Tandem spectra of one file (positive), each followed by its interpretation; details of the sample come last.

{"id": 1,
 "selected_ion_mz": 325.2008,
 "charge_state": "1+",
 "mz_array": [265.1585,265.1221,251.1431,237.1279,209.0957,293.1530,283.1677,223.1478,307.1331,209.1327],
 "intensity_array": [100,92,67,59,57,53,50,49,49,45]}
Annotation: Tentative composition C18H29O5+. The call may need more than this one scan. RT 11.7 min.

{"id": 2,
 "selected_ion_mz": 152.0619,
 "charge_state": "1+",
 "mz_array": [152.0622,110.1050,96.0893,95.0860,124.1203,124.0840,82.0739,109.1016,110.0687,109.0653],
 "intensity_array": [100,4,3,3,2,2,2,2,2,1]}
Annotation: Unknown. RT 11.7 min.

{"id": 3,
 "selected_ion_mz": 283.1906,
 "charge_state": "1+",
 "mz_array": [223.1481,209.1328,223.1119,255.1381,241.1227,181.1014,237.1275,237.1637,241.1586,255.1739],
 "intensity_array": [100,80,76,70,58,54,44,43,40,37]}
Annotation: Tentative composition C16H27O4+. This ion alone may not settle the call. RT 11.8 min.

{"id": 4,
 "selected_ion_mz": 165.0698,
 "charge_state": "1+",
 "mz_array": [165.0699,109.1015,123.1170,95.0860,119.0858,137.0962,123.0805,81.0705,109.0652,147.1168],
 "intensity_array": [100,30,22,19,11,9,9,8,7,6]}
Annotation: Tentative composition C13H9+. Possibly formed in the source. RT 11.8 min.

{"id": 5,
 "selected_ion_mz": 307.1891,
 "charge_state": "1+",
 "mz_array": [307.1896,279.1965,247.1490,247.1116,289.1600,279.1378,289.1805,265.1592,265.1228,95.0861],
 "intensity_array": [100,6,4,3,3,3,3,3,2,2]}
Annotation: Precursor loses H2O to 289.1805. Small ions: 95.0861 C7H11+. RT 11.8 min.

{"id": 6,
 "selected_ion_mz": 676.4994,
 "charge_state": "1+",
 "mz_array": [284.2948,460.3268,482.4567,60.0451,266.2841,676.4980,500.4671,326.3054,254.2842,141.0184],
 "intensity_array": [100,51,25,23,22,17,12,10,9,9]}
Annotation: Precursor loses C6H8O6 to 500.4671. Ion C36H70NO10+, likely [M+H]+ of C36H69NO10; structure open. RT 11.8 min.

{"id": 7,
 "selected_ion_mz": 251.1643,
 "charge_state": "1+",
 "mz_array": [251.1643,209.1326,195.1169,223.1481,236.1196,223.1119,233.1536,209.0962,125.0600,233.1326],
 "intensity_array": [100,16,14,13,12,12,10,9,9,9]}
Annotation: Precursor loses H2O to 233.1536. Ion C15H23O3+, likely [M+H]+ of C15H22O3; structure open. RT 11.8 min.

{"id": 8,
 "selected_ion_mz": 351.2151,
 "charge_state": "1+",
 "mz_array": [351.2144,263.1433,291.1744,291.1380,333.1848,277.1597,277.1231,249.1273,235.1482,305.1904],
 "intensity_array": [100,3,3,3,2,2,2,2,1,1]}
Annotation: Reads as calcium adduct ion (CaC18H35N2S+). RT 11.9 min.

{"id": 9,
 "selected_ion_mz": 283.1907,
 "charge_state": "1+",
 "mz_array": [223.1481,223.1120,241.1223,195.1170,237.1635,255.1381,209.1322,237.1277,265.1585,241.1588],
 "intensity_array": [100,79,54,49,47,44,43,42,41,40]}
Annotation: Tentative composition C16H27O4+. This ion alone may not settle the call. RT 11.9 min.

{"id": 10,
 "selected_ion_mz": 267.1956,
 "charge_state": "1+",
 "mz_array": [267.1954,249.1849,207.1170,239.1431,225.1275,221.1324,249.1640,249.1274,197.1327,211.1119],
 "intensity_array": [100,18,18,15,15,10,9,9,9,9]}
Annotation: Precursor loses H2O to 249.1849. Fragments: 249.1849 C16H25O2+, 197.1327 C15H17+. Ion C16H27O3+, likely [M+H]+ of C16H26O3; structure open. RT 11.9 min.

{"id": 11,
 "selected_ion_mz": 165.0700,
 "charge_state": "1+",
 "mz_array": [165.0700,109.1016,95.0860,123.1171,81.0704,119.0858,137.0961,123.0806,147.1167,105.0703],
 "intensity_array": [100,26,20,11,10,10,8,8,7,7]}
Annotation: Tentative composition C13H9+. Possibly formed in the source. RT 11.9 min.

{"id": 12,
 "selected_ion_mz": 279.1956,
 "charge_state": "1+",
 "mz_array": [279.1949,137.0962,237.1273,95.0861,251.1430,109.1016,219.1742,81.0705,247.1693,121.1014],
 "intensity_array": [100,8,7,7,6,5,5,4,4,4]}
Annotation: Precursor loses CH4O to 247.1693, C2H4O2 to 219.1742. Fragments: 137.0962 C9H13O+, 95.0861 C7H11+. Tentative composition C17H27O3+. RT 11.9 min.

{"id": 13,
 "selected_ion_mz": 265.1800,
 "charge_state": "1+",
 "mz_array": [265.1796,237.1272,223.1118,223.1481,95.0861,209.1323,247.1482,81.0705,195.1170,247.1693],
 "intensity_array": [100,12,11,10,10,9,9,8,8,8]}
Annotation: Precursor loses H2O to 247.1693. Tentative composition C16H25O3+. This scan alone may not settle the call. RT 11.9 min.

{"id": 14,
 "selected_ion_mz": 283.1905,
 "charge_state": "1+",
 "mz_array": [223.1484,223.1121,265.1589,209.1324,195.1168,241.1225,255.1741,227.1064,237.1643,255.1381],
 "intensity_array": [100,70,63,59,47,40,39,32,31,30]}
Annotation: Ion formula C16H27O4+; adduct and structure open. This ion alone may not settle the call. RT 12.0 min.

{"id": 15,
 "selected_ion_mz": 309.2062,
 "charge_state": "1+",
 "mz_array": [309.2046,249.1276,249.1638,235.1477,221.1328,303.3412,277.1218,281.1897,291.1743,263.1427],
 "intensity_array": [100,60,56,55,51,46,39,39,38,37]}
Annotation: Tentative composition C18H29O4+. This ion alone may not settle the call. RT 12.0 min.

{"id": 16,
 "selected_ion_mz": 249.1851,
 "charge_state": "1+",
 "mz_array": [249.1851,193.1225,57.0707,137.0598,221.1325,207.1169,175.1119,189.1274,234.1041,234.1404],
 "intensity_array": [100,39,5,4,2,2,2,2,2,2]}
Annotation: Precursor loses C4H8 to 193.1225. Ion formula C16H25O2+; adduct and structure open. This scan alone may not settle the call. RT 12.0 min.

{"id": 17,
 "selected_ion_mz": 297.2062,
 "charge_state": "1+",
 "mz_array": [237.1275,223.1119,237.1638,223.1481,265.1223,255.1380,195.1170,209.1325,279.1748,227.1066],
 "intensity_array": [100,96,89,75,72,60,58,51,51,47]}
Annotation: Tentative composition C17H29O4+. This ion alone may not settle the call. RT 12.0 min.

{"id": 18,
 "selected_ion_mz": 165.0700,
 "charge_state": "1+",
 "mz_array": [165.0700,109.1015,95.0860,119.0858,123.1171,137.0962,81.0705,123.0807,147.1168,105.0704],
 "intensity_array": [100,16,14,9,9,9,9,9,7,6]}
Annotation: Not annotated. RT 12.0 min.

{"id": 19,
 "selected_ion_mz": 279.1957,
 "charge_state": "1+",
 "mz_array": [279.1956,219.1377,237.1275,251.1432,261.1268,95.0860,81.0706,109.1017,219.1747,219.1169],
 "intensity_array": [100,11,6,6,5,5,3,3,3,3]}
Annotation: Precursor loses C2H4O2 to 219.1747. Fragments: 95.0860 C7H11+, 81.0706 C6H9+. Tentative composition C17H27O3+. RT 12.0 min.

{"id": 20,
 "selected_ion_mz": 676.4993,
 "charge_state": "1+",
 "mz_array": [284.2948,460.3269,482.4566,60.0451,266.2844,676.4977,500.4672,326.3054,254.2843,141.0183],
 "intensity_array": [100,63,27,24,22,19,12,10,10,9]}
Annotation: Precursor loses C6H8O6 to 500.4672. Ion C36H70NO10+, likely [M+H]+ of C36H69NO10; structure open. RT 12.0 min.

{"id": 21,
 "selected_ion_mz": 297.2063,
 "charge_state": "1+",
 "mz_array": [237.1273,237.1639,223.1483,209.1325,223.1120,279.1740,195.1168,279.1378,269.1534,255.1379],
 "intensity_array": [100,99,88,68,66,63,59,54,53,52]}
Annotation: Tentative composition C17H29O4+. This ion alone may not settle the call. RT 12.1 min.

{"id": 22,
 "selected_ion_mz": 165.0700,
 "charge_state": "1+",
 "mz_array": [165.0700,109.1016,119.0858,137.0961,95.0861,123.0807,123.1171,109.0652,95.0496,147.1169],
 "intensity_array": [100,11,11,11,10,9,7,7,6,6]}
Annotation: No confident match or formula. RT 12.1 min.

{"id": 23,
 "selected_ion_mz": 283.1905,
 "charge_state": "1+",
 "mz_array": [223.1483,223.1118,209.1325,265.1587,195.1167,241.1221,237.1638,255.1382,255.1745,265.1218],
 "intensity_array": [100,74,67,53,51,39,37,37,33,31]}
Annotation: Ion formula C16H27O4+; adduct and structure open. This ion alone may not settle the call. RT 12.1 min.

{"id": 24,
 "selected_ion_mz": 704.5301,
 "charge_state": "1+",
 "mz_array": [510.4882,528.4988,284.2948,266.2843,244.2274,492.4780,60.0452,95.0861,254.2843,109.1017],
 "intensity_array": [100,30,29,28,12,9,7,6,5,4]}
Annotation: Precursor loses C6H8O6 to 528.4988. Fragment formulas: 528.4988 C32H66NO4+, 510.4882 C32H64NO3+, 284.2948 C18H38NO+, 266.2843 C18H36N+. [M+H]+ of C38H73NO10; a weak lead is Alpha-Galactouronosylceramide II, CCCCCCCCCCCCCCCC(O)C(COC1OC(C(=O)O)C(O)C(O)C1O)NC(=O)C(O)CCCCCCCCCCCC or something close to it. Class: Sphingolipids. RT 12.1 min.
Chance of each structure for C38H73NO10 [M+H]+: Alpha-Galactouronosylceramide II, CCCCCCCCCCCCCCCC(O)C(COC1OC(C(=O)O)C(O)C(O)C1O)NC(=O)C(O)CCCCCCCCCCCC: 70% | not listed: 30%

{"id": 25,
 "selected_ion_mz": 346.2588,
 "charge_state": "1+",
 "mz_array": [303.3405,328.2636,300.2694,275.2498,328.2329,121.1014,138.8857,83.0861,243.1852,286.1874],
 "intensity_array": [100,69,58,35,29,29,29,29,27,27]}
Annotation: Tentative composition C18H36NO5+. The call may need more than this one scan. RT 12.1 min.

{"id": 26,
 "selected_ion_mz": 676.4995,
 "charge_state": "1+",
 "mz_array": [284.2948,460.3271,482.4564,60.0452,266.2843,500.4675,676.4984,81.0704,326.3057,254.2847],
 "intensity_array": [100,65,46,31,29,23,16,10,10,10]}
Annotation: Precursor loses C6H8O6 to 500.4675. Ion C36H70NO10+, likely [M+H]+ of C36H69NO10; structure open. RT 12.2 min.

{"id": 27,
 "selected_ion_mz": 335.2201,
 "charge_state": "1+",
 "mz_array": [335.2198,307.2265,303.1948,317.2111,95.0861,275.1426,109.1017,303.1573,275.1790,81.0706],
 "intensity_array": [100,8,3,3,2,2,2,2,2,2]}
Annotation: Precursor loses H2O to 317.2111, CO to 307.2265, CH4O to 303.1948. Fragment formulas: 317.2111 C18H30NaO3+, 307.2265 C17H32NaO3+, 303.1948 C17H28NaO3+. Tentative composition C18H32NaO4+. RT 12.2 min.

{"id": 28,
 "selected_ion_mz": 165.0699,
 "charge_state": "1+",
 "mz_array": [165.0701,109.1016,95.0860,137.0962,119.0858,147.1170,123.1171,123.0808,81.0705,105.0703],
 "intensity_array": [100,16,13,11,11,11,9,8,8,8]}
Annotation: Unassigned. RT 12.2 min.

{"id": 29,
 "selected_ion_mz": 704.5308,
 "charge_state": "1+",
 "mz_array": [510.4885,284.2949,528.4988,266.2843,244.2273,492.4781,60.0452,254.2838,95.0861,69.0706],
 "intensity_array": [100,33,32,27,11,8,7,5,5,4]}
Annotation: Precursor loses C6H8O6 to 528.4988. Fragment formulas: 510.4885 C32H64NO3+, 284.2949 C18H38NO+. [M+H]+ of C38H73NO10; a weak lead is Alpha-Galactouronosylceramide II, CCCCCCCCCCCCCCCC(O)C(COC1OC(C(=O)O)C(O)C(O)C1O)NC(=O)C(O)CCCCCCCCCCCC or something close to it. RT 12.2 min.
Chance of each structure for C38H73NO10 [M+H]+: Alpha-Galactouronosylceramide II, CCCCCCCCCCCCCCCC(O)C(COC1OC(C(=O)O)C(O)C(O)C1O)NC(=O)C(O)CCCCCCCCCCCC: 70% | not listed: 30%

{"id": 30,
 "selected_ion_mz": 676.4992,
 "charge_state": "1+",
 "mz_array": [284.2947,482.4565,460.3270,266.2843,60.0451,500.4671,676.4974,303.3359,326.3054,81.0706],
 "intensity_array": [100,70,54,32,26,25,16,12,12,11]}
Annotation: Precursor loses C6H8O6 to 500.4671. Ion C36H70NO10+, likely [M+H]+ of C36H69NO10; structure open. RT 12.3 min.

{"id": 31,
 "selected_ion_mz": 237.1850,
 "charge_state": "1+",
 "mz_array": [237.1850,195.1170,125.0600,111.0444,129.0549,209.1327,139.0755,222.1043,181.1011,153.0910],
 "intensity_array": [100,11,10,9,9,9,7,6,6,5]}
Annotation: Fragment formulas: 139.0755 C8H11O2+, 125.0600 C7H9O2+, 111.0444 C6H7O2+. Ion formula C15H25O2+; adduct and structure open. RT 12.3 min.

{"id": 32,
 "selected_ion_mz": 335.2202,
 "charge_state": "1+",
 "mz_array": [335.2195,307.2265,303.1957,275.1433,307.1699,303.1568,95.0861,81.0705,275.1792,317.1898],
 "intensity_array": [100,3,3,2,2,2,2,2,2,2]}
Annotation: Precursor loses CO to 307.2265, CH4O to 303.1957. Tentative composition C18H32NaO4+. RT 12.3 min.

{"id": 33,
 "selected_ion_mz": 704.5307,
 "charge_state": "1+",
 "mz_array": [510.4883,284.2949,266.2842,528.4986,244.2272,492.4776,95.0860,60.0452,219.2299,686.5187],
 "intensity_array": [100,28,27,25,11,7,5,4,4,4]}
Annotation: Precursor loses C6H8O6 to 528.4986. [M+H]+ of C38H73NO10; a weak lead is Alpha-Galactouronosylceramide II, CCCCCCCCCCCCCCCC(O)C(COC1OC(C(=O)O)C(O)C(O)C1O)NC(=O)C(O)CCCCCCCCCCCC or something close to it. RT 12.3 min.
Chance of each structure for C38H73NO10 [M+H]+: Alpha-Galactouronosylceramide II, CCCCCCCCCCCCCCCC(O)C(COC1OC(C(=O)O)C(O)C(O)C1O)NC(=O)C(O)CCCCCCCCCCCC: 70% | not listed: 30%

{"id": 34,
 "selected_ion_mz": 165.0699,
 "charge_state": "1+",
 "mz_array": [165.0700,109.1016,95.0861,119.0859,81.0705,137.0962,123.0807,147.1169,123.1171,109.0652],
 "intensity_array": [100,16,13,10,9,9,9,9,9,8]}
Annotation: Unassigned. RT 12.4 min.

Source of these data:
Listed for the study as a whole: Synechococcus, environmental samples
MS platform: Orbitrap QExactive HF
Preparation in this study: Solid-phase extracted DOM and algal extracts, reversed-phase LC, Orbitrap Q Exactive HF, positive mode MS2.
Sample metadata: material: marine DOM
Data set: DOM Interlab-LCMS 2021 - lab15
